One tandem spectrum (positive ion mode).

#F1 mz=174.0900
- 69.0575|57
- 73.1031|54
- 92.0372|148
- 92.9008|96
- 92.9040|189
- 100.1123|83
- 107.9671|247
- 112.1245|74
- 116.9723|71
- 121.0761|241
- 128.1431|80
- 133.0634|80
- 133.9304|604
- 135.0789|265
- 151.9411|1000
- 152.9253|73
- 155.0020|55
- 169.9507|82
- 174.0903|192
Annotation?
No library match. No confident formula. RT 427 s.

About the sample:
Source: Homo sapiens
Instrument: Q Exactive
Material: blood plasma
Title: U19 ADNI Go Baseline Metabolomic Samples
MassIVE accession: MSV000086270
